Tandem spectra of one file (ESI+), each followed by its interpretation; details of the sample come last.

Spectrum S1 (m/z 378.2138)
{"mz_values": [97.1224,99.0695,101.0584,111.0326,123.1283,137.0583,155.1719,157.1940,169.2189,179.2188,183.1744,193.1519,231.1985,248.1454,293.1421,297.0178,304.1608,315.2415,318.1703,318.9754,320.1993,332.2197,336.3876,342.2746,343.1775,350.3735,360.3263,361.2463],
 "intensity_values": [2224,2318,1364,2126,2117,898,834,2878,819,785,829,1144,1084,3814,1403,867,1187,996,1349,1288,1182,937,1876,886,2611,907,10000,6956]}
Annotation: Tentative composition C17H32NO8+. A better scan would help confirm this. RT 119 s.

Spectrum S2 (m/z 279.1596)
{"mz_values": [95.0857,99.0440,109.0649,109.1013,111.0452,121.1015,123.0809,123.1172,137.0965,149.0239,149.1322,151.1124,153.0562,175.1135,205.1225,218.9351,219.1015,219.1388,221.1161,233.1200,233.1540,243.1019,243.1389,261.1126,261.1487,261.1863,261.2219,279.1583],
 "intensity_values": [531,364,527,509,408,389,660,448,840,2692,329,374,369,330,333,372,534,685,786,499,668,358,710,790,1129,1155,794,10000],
 "assignment": ["C7H11+ (C9H12O4 lost)","C5H7O2+ (C11H16O2 lost)","C7H9O+ (C9H14O3 lost)","C8H13+ (C8H10O4 lost)","C6H7O2+ (C10H16O2 lost)","C9H13+ (C7H10O4 lost)","C8H11O+ (C8H12O3 lost)","C9H15+ (C7H8O4 lost)","C9H13O+ (C7H10O3 lost)","C8H5O3+ (C8H18O lost)","C11H17+ (C5H6O4 lost)","C10H15O+ (C6H8O3 lost)","C8H9O3+ (C8H14O lost)","C12H15O+ (C4H8O3 lost)","C13H17O2+ (C3H6O2 lost)","","C13H15O3+ (C3H8O lost)","C14H19O2+ (C2H4O2 lost)","C13H17O3+ (C3H6O lost)","","C15H21O2+ (CH2O2 lost)","","C16H19O2+ (2 H2O lost)","","C16H21O3+ (H2O lost)","","","precursor"]}
Annotation: Ion C16H23O4+, likely [M+H]+ of C16H22O4; structure open. Confidence 0.85. RT 120 s.
Chance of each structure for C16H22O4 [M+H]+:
  Dibutyl phthalate, CCCCOC(=O)c1ccccc1C(=O)OCCCC (0.16)
  other (0.84)

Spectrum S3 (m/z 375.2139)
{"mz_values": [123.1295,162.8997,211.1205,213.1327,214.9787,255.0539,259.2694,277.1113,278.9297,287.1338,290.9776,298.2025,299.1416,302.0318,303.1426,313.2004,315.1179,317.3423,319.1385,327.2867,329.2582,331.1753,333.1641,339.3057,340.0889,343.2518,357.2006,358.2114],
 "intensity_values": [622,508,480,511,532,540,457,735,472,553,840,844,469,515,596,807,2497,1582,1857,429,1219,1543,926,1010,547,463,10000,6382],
 "assignment": ["","","","","","","","","","","","","","","","","","","","","","","","","","","C20H30NaO4+ (H2O lost)",""]}
Annotation: Tentative composition C20H32NaO5+. Confidence 0.66. RT 124 s.
Chance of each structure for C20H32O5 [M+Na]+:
  Prostaglandin E2, CCCCCC(O)C=CC1C(O)CC(=O)C1CC=CCCCC(=O)O (0.24)
  PGD2 (LMFA03010004), CCCCCC(O)C=CC1C(=O)CC(O)C1CC=CCCCC(=O)O (0.08)
  PGI2, CCCCCC(O)C=CC1C(O)CC2OC(=CCCCC(=O)O)CC21 (0.05)
  other (0.63)

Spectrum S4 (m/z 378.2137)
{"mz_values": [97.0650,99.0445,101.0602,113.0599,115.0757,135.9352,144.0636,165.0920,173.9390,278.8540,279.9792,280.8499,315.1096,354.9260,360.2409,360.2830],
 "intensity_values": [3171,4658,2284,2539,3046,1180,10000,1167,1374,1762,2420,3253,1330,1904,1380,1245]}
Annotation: Tentative composition C17H32NO8+. A better scan would help confirm this. RT 128 s.

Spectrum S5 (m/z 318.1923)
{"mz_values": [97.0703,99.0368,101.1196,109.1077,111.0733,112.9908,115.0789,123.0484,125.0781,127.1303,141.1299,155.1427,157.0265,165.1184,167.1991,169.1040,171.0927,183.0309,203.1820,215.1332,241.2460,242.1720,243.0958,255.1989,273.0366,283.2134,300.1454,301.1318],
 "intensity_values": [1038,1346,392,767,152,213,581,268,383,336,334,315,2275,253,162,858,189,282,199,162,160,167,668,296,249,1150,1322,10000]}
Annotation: The ion is C15H28NO6+. A better scan would help confirm this. Some main peaks are unassigned, so the spectrum may be mixed. RT 134 s.

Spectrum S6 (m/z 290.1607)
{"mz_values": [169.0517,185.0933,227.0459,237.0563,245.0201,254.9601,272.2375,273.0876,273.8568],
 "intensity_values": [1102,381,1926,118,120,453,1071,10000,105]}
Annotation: The ion is C13H24NO6+. A better scan would help confirm this. Some main peaks are unassigned, so the spectrum may be mixed. RT 135 s.

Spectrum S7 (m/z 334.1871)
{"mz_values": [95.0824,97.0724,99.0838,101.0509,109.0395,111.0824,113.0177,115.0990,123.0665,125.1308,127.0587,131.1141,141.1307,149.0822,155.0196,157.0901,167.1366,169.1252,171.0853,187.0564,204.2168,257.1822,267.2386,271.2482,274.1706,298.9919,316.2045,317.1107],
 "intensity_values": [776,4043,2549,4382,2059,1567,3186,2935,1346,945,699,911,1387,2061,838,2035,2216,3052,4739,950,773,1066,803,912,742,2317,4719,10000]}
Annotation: The ion is C15H28NO7+. A better scan would help confirm this. Some main peaks are unassigned, so the spectrum may be mixed. RT 142 s.

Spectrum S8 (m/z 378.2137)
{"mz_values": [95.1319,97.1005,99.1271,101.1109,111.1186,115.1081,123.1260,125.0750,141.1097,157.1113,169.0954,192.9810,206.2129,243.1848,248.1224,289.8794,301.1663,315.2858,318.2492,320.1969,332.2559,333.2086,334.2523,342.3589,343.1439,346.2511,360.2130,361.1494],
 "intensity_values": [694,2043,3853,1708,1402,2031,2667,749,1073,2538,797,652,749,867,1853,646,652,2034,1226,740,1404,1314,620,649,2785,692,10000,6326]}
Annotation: Tentative composition C17H32NO8+. A better scan would help confirm this. RT 143 s.

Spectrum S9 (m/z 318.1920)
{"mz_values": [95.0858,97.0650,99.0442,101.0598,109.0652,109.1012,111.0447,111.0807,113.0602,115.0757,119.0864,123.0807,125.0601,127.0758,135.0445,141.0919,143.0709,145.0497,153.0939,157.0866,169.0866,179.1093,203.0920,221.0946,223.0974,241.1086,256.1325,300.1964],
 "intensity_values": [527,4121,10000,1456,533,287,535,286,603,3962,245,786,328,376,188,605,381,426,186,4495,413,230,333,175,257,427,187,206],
 "assignment": ["C7H11+","C6H9O+","C5H7O2+","C5H9O2+","C7H9O+","","C6H7O2+","","C6H9O2+","C6H11O2+","","C8H11O+ (C7H17NO5 lost)","","","","C8H13O2+ (C7H15NO4 lost)","","C6H9O4+ (C9H19NO2 lost)","","C8H13O3+ (C7H15NO3 lost)","C9H13O3+ (C6H15NO3 lost)","","","","","C12H17O5+ (C3H11NO lost)","",""]}
Annotation: Ion C15H28NO6+, likely [M+NH4]+ of C15H24O6; structure open. Confidence 0.87. RT 145 s.
Chance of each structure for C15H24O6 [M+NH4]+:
  CC=COC1C(C2COC(C)(C)O2)OC2OC(C)(C)OC21 (0.11)
  other (0.89)

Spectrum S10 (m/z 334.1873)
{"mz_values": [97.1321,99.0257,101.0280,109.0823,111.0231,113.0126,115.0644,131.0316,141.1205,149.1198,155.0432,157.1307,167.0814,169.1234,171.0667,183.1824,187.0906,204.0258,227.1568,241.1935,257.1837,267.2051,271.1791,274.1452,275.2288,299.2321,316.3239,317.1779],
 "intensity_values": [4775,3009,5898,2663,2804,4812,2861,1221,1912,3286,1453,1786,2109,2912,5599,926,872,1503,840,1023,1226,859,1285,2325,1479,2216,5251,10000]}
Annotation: The ion is C15H28NO7+. A better scan would help confirm this. Some main peaks are unassigned, so the spectrum may be mixed. RT 151 s.

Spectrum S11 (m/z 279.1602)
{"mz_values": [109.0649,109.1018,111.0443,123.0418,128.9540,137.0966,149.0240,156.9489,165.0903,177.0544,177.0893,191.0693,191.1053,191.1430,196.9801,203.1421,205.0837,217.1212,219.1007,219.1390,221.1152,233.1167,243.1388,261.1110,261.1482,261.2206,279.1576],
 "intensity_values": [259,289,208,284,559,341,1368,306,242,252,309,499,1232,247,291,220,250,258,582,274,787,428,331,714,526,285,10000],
 "assignment": ["C7H9O+ (C9H14O3 lost)","C8H13+ (C8H10O4 lost)","C6H7O2+ (C10H16O2 lost)","","","C9H13O+ (C7H10O3 lost)","C8H5O3+ (C8H18O lost)","","C10H13O2+ (C6H10O2 lost)","C10H9O3+ (C6H14O lost)","","C11H11O3+ (C5H12O lost)","C12H15O2+ (C4H8O2 lost)","C13H19O+ (C3H4O3 lost)","","C14H19O+ (C2H4O3 lost)","","C14H17O2+ (C2H6O2 lost)","C13H15O3+ (C3H8O lost)","C14H19O2+ (C2H4O2 lost)","","C14H17O3+ (C2H6O lost)","C16H19O2+ (2 H2O lost)","","C16H21O3+ (H2O lost)","","precursor"]}
Annotation: Ion C16H23O4+, likely [M+H]+ of C16H22O4; structure open. A better scan would help confirm this. Confidence 0.90. RT 156 s.
Chance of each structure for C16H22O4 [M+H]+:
  Dibutyl phthalate, CCCCOC(=O)c1ccccc1C(=O)OCCCC (0.13)
  other (0.87)

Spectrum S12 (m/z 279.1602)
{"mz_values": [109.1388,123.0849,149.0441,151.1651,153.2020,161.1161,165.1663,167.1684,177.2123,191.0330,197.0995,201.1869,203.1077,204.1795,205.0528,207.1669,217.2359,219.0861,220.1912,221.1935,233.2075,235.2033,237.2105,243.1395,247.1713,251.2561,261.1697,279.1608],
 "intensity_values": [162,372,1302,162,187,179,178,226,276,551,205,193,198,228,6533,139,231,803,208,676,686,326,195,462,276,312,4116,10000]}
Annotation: The ion is C16H23O4+. A better scan would help confirm this. RT 158 s.

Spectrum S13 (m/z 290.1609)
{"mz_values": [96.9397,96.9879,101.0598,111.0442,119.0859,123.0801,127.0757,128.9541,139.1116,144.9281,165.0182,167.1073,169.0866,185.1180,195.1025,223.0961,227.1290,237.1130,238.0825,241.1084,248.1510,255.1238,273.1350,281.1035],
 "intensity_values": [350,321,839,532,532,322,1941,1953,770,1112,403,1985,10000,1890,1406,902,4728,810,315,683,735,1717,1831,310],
 "assignment": ["","","C5H9O2+ (C8H15NO4 lost)","C6H7O2+ (C7H17NO4 lost)","C9H11+ (C4H13NO6 lost)","","C7H11O2+ (C6H13NO4 lost)","","C9H15O+ (C4H9NO5 lost)","","","C10H15O2+ (C3H9NO4 lost)","C9H13O3+ (C4H11NO3 lost)","C10H17O3+ (C3H7NO3 lost)","C11H15O3+ (C2H9NO3 lost)","C12H15O4+ (CH9NO2 lost)","C12H19O4+ (CH5NO2 lost)","C13H17O4+ (2 H2O + NH3 lost)","","C12H17O5+ (CH7NO lost)","C11H22NO5+ (C2H2O lost)","C13H19O5+ (H2O + NH3 lost)","C13H21O6+ (NH3 lost)",""]}
Annotation: Ion C13H24NO6+, likely [M+NH4]+ of C13H20O6; structure open. Confidence 0.81. RT 159 s.

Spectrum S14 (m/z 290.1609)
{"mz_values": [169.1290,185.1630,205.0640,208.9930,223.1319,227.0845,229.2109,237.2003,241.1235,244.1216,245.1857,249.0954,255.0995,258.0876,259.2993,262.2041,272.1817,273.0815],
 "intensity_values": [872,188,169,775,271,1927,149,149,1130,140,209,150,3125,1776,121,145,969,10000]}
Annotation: The ion is C13H24NO6+. A better scan would help confirm this. Some main peaks are unassigned, so the spectrum may be mixed. RT 160 s.

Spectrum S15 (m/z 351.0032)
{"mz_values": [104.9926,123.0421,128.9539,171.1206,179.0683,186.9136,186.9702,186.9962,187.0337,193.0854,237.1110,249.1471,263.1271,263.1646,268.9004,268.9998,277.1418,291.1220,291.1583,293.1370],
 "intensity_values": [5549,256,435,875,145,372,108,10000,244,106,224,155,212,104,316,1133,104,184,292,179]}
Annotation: Likely salt cluster ion: C8H12O8Na5+. Confidence 0.97. RT 162 s.

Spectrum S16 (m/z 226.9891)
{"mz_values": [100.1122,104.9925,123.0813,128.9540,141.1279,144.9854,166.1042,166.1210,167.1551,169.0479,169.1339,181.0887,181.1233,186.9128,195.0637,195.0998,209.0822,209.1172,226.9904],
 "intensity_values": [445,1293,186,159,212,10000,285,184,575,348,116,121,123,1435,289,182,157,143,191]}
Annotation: Reads as inorganic or metal-containing ion. Confidence 0.80. RT 163 s.

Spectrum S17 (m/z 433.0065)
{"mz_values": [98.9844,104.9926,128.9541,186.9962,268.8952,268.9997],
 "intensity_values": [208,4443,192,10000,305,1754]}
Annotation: Likely salt cluster ion: C10H15O10Na6+. Confidence 0.87. RT 164 s.

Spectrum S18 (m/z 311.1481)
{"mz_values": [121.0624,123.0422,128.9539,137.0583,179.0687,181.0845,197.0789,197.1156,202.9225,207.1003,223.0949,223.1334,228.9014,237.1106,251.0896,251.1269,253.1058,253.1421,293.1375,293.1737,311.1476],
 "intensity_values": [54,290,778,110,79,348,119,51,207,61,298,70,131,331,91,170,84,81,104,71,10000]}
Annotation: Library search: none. No confident formula. Mass differences fit H2O to 293.1375, C2H4O2 to 251.1269. RT 168 s.

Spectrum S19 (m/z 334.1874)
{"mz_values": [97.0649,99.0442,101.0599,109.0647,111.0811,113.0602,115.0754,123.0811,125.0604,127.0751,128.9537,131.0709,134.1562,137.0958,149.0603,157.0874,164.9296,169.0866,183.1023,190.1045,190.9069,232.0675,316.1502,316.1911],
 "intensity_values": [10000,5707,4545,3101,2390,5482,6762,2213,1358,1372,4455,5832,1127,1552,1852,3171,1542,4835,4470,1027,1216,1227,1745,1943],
 "assignment": ["C6H9O+","C5H7O2+","C5H9O2+","C7H9O+","C7H11O+","C6H9O2+","C6H11O2+","C8H11O+","C7H9O2+","C7H11O2+","","C6H11O3+","","C9H13O+ (C6H15NO6 lost)","C9H9O2+ (C6H19NO5 lost)","C8H13O3+ (C7H15NO4 lost)","","C9H13O3+ (C6H15NO4 lost)","C10H15O3+ (C5H13NO4 lost)","","","","",""]}
Annotation: Tentative composition C15H28NO7+. This spectrum alone may not be enough to confirm it. Confidence 0.67. RT 171 s.

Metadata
MS platform: LTQ Velos ETD
Run type: blank
Method: lipidomics LC-MS/MS positive mode
Title: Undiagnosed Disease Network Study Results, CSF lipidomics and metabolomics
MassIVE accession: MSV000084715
